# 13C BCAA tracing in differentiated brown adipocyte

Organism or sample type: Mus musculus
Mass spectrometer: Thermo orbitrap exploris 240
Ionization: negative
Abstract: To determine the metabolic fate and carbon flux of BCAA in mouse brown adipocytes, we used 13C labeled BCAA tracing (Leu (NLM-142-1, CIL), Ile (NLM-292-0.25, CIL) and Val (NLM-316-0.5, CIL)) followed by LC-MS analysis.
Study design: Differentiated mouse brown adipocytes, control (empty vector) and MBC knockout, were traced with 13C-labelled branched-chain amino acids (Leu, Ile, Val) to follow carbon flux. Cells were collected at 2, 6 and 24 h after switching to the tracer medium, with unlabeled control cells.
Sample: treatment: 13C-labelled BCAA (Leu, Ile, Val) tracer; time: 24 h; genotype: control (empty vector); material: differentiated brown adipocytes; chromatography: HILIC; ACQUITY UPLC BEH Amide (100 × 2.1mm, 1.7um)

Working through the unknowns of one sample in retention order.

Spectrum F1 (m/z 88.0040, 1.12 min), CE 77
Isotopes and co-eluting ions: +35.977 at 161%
43.0189 : 3.3
45.9934 : 3.0
47.9393 : 2.1
49.9855 : 2.5
60.0091 : 2.6 (CH2NO2- (CO lost))
60.9931 : 11.7 (CHO3- (HCN lost))
73.9857 : 2.5
88.0041 : 100.0 (precursor)
[M-H]- of C2H3NO3; best candidate, uncertain: Oxamic acid, NC(=O)C(=O)O. (p = 0.54).
Structure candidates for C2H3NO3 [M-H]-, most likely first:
  Oxamic acid, NC(=O)C(=O)O (54%)
  2-(hydroxyimino)acetic acid, O=C(O)C=NO (9%)
  1-nitroethanone, CC(=O)[N+](=O)[O-] (5%)
  not listed (32%)

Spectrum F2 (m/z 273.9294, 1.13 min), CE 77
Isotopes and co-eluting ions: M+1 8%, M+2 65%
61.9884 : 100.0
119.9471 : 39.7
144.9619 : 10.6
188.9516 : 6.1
Reads as inorganic or metal-containing ion. (p = 0.80)

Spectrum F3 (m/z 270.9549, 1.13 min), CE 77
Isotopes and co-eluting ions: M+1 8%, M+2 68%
59.0140 : 3.0
61.9885 : 2.3
116.9726 : 15.9 (C2H3ClNaO2-)
122.9759 : 4.8
124.9716 : 2.2
144.9619 : 100.0 (C6H3Cl2-)
169.0064 : 3.0
188.9517 : 54.3 (C7H3Cl2O2- (C2H3NaO2 lost))
Best ion formula, uncertain: C9H6Cl2NaO4-. This ion alone may not settle the call. (p = 0.83)

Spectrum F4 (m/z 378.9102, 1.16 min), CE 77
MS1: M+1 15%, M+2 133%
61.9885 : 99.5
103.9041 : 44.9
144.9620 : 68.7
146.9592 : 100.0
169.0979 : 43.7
Reads as inorganic or metal-containing ion. (p = 0.65)

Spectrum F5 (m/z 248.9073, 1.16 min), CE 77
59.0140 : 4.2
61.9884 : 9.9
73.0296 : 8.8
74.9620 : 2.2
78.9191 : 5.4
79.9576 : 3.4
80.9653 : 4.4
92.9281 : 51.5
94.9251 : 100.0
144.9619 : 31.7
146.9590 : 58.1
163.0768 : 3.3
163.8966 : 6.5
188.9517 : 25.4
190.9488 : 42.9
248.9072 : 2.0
Reads as inorganic or metal-containing ion. (p = 0.80)

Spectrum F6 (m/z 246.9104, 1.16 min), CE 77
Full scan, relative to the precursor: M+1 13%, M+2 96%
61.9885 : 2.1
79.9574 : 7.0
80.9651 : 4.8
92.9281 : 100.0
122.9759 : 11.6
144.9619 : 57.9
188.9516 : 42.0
Reads as inorganic or metal-containing ion. (p = 0.80)

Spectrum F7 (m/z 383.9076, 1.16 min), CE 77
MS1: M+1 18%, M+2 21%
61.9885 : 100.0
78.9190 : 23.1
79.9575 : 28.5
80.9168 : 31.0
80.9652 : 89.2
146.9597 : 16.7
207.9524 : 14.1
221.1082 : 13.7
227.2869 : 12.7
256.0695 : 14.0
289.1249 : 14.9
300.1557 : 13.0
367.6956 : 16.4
Reads as inorganic or metal-containing ion. (p = 0.80)

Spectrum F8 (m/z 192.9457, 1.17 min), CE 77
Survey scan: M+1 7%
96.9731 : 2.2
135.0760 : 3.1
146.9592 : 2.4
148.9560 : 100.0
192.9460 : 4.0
Reads as inorganic or metal-containing ion. This scan alone may not settle the call. (p = 0.78)

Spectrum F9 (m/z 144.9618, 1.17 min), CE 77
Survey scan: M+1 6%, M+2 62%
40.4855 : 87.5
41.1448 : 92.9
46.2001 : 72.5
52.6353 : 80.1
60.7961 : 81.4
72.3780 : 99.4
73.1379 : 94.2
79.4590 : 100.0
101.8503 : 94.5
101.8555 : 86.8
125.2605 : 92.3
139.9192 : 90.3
Best ion formula, uncertain: C6H3Cl2-. May be an in-source fragment. Much of the strong signal is not assigned to this ion.

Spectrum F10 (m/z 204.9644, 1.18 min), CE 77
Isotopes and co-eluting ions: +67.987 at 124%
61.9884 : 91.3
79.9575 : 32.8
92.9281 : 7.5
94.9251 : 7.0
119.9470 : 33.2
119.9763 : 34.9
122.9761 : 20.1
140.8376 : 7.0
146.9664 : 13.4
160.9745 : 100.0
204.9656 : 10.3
Reads as inorganic or metal-containing ion. (p = 0.80)

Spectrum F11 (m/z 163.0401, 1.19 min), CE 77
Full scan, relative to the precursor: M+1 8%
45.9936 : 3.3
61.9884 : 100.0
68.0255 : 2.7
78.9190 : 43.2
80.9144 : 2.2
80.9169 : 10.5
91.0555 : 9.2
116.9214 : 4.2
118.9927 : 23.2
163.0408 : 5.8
Ion formula C9H7O3-; adduct and structure open. Much of the strong signal is not assigned to this ion.

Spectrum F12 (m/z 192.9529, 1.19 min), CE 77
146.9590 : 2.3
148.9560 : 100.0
Reads as inorganic or metal-containing ion. (p = 0.65) The spectrum may be mixed.

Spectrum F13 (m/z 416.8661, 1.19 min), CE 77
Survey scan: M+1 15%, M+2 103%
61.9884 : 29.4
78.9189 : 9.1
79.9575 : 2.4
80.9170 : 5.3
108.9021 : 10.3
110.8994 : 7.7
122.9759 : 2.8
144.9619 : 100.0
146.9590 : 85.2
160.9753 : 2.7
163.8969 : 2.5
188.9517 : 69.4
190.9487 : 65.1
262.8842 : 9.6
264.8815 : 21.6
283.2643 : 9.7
Reads as inorganic or metal-containing ion. (p = 0.80)

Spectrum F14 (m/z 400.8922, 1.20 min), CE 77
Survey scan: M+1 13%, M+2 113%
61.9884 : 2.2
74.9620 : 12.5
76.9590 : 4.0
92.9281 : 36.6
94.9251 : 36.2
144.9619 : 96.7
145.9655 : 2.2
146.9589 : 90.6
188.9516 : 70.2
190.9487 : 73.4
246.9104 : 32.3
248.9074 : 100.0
Reads as inorganic or metal-containing ion. (p = 0.80)

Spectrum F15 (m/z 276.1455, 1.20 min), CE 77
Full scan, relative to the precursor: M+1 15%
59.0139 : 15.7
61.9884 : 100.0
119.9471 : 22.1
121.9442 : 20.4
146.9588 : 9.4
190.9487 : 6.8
Small ions: 59.0139 C2H3O2-. Tentative formulas, best first: C12H22NO6-, score 0.58.
